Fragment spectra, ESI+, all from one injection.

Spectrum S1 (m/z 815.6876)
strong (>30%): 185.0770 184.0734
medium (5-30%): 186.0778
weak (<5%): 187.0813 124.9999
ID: Tentatively the lipid SM 42:2;O2 (C47H93N2O6P, [M+H]+). The selected precursor is its M+2 isotope peak. Estimated probability 0.59. It comes off at 60.7 min.

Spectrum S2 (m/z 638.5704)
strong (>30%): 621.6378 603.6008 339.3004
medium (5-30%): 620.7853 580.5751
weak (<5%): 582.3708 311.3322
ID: Ion formula probably C39H76NO5+. Much of the strong signal is not assigned to this ion. It comes off at 61.6 min.

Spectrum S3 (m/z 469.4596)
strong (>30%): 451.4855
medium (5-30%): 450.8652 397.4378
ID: Ion formula probably C30H61O3+. This scan alone may not settle the call. Much of the strong signal is not assigned to this ion. It comes off at 61.2 min.

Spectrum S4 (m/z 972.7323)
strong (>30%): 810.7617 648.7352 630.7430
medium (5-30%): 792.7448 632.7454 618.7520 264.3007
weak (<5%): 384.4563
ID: Ion formula probably C54H102NO13+. It comes off at 61.6 min.

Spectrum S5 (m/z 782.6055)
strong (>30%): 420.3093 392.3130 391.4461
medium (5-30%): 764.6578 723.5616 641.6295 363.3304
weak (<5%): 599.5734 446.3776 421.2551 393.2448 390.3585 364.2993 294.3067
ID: Composition C45H85NO7P+; not identified further. This scan alone may not settle the call. It comes off at 61.9 min.

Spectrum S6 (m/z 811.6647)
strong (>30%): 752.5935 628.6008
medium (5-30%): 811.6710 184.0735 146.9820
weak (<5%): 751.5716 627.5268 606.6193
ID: Likely the lipid SM 40:0;O2 (C45H93N2O6P, [M+Na]+). Estimated probability 0.77. It comes off at 61.9 min.
Peaks: 146.9820 = C2H5NaO4P+; 752.5935 = C42H84NNaO6P+ (C3H9N lost); 811.6710 = C45H93N2NaO6P+ precursor

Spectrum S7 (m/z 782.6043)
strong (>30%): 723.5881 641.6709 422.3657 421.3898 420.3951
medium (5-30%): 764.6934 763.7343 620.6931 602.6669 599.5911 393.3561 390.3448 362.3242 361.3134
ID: Ion formula probably C45H85NO7P+. This scan alone may not settle the call. It comes off at 60.9 min.

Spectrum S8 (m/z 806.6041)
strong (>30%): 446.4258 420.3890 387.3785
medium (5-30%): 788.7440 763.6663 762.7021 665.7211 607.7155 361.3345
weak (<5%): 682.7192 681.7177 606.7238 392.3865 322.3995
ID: Tentatively the lipid PE 42:4 (C47H86NO8P, [M+H-H2O]+). Estimated probability 0.68. It comes off at 61.7 min.

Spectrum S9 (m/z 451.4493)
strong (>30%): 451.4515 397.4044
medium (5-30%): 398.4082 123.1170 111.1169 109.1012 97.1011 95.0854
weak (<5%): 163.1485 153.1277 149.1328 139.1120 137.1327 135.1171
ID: Tentative formulas, best first: C30H59O2+ (score 0.88, explains 93%). If C30H59O2+: assigned ions: 397.4044 C26H53O2+, 163.1485 C12H19+, 153.1277 C10H17O+, 149.1328 C11H17+, 139.1120 C9H15O+, 137.1327 C10H17+, 135.1171 C10H15+, 123.1170 C9H15+, 111.1169 C8H15+, 109.1012 C8H13+, 97.1011 C7H13+, 95.0854 C7H11+. It comes off at 61.1 min.

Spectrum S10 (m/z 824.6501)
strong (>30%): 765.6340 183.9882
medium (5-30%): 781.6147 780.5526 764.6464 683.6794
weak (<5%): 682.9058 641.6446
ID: Ion formula probably C48H91NO7P+. This scan alone may not settle the call. It comes off at 61.8 min.

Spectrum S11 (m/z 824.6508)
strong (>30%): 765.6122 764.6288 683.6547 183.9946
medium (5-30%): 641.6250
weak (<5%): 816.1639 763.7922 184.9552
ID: Ion formula probably C48H91NO7P+. This scan alone may not settle the call. It comes off at 60.8 min.

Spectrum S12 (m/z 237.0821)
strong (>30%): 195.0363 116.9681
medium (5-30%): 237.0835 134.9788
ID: Probably not a sample metabolite as such: calcium adduct ion, CaC8H21O3S+. Estimated probability 0.93. It comes off at 60.8 min.

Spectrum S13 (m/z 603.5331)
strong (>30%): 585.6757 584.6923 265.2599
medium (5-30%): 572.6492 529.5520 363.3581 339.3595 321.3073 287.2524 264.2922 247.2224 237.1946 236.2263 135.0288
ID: Composition C39H71O4+; not identified further. This scan alone may not settle the call. Much of the strong signal is not assigned to this ion. It comes off at 61.7 min.

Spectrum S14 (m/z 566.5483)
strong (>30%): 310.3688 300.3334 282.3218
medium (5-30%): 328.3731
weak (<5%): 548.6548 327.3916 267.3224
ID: Ion formula probably C36H72NO3+. Much of the strong signal is not assigned to this ion. It comes off at 61.7 min.

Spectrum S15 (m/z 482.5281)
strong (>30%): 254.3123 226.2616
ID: Composition C32H68NO+; not identified further. This scan alone may not settle the call. It comes off at 62.0 min.

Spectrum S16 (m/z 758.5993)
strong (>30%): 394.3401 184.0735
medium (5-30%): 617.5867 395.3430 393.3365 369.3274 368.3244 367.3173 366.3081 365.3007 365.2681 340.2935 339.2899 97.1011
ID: Ion formula probably C43H85NO7P+. Estimated probability 0.81. It comes off at 61.0 min.
Peaks: 97.1011 = C7H13+; 184.0735 = C5H15NO4P+; 339.2899 = C21H39O3+; 365.2681 = C22H37O4+; 393.3365 = C25H45O3+; 617.5867 = C41H77O3+

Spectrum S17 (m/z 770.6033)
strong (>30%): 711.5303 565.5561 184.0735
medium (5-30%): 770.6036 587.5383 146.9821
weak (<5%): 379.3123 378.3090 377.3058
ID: Ion formula probably C42H86NNaO7P+. This scan alone may not settle the call. Estimated probability 0.77. It comes off at 60.9 min.
Peaks: 146.9821 = C2H5NaO4P+; 565.5561 = C37H73O3+; 711.5303 = C39H77NaO7P+ (C3H9N lost); 770.6036 = C42H86NNaO7P+ precursor

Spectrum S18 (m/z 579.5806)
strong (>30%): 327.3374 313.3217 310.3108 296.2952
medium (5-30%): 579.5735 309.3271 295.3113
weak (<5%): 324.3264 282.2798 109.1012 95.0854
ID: Likely N-[2-(heptadecanoylamino)ethyl]octadecanamide, CCCCCCCCCCCCCCCCCC(=O)NCCNC(=O)CCCCCCCCCCCCCCCC or a close isomer (C37H74N2O2, [M+H]+). Estimated probability 0.74. It comes off at 61.2 min.
Candidates for C37H74N2O2 [M+H]+, with the chance of each: 0.74 N-[2-(heptadecanoylamino)ethyl]octadecanamide, CCCCCCCCCCCCCCCCCC(=O)NCCNC(=O)CCCCCCCCCCCCCCCC; 0.26 something else
Peaks: 295.3113 = C19H39N2+; 296.2952 = C19H38NO+; 309.3271 = C20H41N2+; 310.3108 = C20H40NO+; 313.3217 = C19H41N2O+; 327.3374 = C20H43N2O+

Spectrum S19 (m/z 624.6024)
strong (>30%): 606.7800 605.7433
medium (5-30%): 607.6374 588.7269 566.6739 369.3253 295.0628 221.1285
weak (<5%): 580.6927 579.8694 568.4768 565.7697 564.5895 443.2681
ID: Likely inorganic or metal-containing ion. Estimated probability 0.65. It comes off at 61.7 min.

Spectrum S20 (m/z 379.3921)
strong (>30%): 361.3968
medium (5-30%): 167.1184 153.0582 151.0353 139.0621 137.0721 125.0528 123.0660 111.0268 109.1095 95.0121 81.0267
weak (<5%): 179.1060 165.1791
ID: Composition C26H51O+; not identified further. This scan alone may not settle the call. Much of the strong signal is not assigned to this ion. It comes off at 61.4 min.

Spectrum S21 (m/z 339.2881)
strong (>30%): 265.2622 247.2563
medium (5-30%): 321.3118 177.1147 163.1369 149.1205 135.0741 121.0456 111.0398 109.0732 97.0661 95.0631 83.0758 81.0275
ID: Ion formula probably C21H39O3+. This scan alone may not settle the call. Much of the strong signal is not assigned to this ion. It comes off at 61.4 min.

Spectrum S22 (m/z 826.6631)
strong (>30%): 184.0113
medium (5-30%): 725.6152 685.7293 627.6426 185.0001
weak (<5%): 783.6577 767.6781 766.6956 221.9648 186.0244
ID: Ion formula probably C48H93NO7P+. This scan alone may not settle the call. It comes off at 61.6 min.

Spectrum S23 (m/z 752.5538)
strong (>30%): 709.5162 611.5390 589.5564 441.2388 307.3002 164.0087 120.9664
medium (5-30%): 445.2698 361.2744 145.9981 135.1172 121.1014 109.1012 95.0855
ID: Neutral losses: C2H8NO4P to 611.5390. Small ions: 135.1172 C10H15+, 121.1014 C9H13+, 109.1012 C8H13+, 95.0855 C7H11+. It comes off at 60.7 min.

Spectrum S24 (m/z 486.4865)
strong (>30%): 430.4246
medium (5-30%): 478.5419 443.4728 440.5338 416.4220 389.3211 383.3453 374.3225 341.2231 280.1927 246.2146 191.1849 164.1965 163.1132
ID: Ion formula probably C30H64NO3+. It comes off at 61.2 min.

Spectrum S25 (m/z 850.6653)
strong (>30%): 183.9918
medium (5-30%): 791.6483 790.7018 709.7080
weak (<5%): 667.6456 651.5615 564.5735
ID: Ion formula probably C50H93NO7P+. This scan alone may not settle the call. Estimated probability 0.78. It comes off at 61.2 min.
Peaks: 183.9918 = C7H5O4P+•

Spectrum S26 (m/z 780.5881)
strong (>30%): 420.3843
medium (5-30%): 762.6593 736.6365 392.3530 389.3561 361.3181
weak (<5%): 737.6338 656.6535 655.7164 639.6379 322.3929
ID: Composition C45H83NO7P+; not identified further. This scan alone may not settle the call. Estimated probability 0.95. It comes off at 61.4 min.
Peaks: 392.3530 = C25H46NO2+; 420.3843 = C27H50NO2+

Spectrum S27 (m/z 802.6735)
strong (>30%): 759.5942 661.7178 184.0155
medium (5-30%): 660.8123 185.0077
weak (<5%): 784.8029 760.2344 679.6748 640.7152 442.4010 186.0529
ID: Composition C46H92NO9+; not identified further. This scan alone may not settle the call. It comes off at 61.5 min.

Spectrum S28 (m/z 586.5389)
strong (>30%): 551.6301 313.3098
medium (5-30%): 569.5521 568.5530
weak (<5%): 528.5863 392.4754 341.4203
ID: Ion formula probably C35H72NO5+. It comes off at 61.0 min.

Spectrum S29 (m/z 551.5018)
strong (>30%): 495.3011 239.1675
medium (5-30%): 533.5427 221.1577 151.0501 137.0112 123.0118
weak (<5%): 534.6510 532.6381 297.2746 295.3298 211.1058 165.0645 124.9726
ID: Ion formula probably C35H67O4+. This scan alone may not settle the call. Much of the strong signal is not assigned to this ion. It comes off at 61.0 min.

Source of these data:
Source: Homo sapiens
Mass spectrometer: LTQ Orbitrap Velos
Time: 12 hours
Material: Calu-3 2B4 cells
Method: lipidomics, positive mode
Treatment: MERS-CoV delta4b mutant infection
Project: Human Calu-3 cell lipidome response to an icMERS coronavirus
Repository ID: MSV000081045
